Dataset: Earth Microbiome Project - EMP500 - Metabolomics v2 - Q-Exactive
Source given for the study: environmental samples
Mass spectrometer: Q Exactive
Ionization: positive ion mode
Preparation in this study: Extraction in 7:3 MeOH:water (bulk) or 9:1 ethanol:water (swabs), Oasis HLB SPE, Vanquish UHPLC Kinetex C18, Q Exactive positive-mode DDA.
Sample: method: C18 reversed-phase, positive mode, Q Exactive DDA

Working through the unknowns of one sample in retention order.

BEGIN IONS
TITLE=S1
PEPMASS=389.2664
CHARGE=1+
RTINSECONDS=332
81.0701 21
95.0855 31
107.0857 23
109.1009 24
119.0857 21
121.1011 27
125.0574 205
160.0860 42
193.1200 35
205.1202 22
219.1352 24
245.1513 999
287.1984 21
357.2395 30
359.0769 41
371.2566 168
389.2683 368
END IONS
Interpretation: Formula candidates: C22H38NaO4+ (score 0.32, explains 89%). Neutral losses: H2O to 371.2566.

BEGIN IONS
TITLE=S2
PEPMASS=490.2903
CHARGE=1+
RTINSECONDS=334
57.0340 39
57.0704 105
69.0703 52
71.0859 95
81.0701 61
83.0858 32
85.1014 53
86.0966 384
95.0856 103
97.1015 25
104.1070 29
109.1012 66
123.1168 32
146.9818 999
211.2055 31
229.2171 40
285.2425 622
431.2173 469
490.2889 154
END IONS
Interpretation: Tentatively the lipid LPC 14:0 (C22H46NO7P, [M+Na]+).
Peak assignments: 57.0704 C4H9+; 69.0703 C5H9+; 71.0859 C5H11+; 81.0701 C6H9+; 85.1014 C6H13+; 86.0966 C5H12N+; 95.0856 C7H11+; 109.1012 C8H13+; 146.9818 C2H5NaO4P+; 229.2171 C14H29O2+; 285.2425 C17H33O3+; 431.2173 C19H37NaO7P+ (C3H9N lost); 490.2889 precursor

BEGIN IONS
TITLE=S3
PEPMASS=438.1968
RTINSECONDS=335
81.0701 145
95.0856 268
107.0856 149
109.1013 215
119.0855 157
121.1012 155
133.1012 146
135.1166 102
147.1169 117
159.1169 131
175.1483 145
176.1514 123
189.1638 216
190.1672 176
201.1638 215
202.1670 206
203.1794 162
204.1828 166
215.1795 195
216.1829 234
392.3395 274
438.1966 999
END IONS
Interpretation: Best ion formula, uncertain: C24H30NaO6+. The selected precursor is its M+1 isotope peak.

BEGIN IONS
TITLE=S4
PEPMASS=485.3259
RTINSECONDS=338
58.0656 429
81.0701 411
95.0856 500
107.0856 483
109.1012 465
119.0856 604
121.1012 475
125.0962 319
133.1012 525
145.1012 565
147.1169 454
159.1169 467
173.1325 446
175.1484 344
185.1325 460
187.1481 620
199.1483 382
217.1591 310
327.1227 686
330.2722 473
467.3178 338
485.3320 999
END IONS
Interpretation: Low-mass fragments fit 173.1325 C13H17+, 125.0962 C8H13O+, 119.0856 C9H11+, 109.1012 C8H13+, 107.0856 C8H11+, 95.0856 C7H11+, 81.0701 C6H9+.

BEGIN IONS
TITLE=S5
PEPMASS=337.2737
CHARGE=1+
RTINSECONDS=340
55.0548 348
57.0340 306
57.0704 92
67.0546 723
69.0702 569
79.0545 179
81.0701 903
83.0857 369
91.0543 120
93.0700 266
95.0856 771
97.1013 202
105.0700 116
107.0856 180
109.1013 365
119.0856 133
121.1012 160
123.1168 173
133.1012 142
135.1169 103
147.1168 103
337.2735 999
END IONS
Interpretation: Probably MG 18:2, C21H38O4, as [M+H-H2O]+.
Peak assignments: 55.0548 C4H7+; 57.0340 C3H5O+; 57.0704 C4H9+; 67.0546 C5H7+; 69.0702 C5H9+; 79.0545 C6H7+; 81.0701 C6H9+; 83.0857 C6H11+; 91.0543 C7H7+; 93.0700 C7H9+; 95.0856 C7H11+; 97.1013 C7H13+; 105.0700 C8H9+; 107.0856 C8H11+; 109.1013 C8H13+; 119.0856 C9H11+; 123.1168 C9H15+; 337.2735 precursor

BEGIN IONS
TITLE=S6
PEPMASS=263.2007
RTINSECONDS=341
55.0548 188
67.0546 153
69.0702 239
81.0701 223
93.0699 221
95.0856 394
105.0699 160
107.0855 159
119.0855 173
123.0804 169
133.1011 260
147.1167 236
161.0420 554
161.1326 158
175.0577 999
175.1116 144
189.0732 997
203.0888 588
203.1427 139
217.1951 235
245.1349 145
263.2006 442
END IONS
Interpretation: Best ion formula, uncertain: C17H27O2+.
Peak assignments: 55.0548 C4H7+; 67.0546 C5H7+; 69.0702 C5H9+; 81.0701 C6H9+; 93.0699 C7H9+; 95.0856 C7H11+; 105.0699 C8H9+; 107.0855 C8H11+; 119.0855 C9H11+; 123.0804 C8H11O+; 161.1326 C12H17+; 175.1116 C12H15O+ (C5H12O lost); 203.1427 C14H19O+ (C3H8O lost); 217.1951 C16H25+ (CH2O2 lost); 263.2006 precursor

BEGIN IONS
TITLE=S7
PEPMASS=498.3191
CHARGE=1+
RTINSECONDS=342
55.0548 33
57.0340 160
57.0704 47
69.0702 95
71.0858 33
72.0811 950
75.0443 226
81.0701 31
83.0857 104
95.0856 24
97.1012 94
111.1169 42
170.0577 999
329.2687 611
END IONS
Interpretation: Best ion formula, uncertain: C23H49NO8P+. Another ion of the same compound would help confirm this.
Peak assignments: 57.0340 C3H5O+; 57.0704 C4H9+; 69.0702 C5H9+; 72.0811 C4H10N+; 75.0443 C3H7O2+; 83.0857 C6H11+; 97.1012 C7H13+; 111.1169 C8H15+; 170.0577 C4H13NO4P+; 329.2687 C19H37O4+

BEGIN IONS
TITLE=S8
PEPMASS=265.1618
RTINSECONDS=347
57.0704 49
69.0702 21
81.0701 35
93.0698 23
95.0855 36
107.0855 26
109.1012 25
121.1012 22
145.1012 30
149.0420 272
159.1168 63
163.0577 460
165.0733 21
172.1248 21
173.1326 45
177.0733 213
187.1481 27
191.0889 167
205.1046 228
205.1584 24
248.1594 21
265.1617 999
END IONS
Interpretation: Best ion formula, uncertain: C16H25OS+.
Peak assignments: 57.0704 C4H9+; 69.0702 C5H9+; 81.0701 C6H9+; 93.0698 C7H9+; 95.0855 C7H11+; 107.0855 C8H11+; 109.1012 C8H13+; 149.0420 C9H9S+; 163.0577 C10H11S+; 165.0733 C10H13S+; 173.1326 C13H17+ (C3H8OS lost); 177.0733 C11H13S+ (C5H12O lost); 187.1481 C14H19+ (C2H6OS lost); 191.0889 C12H15S+ (C4H10O lost); 205.1046 C13H17S+ (C3H8O lost); 205.1584 C14H21O+ (C2H4S lost); 265.1617 precursor
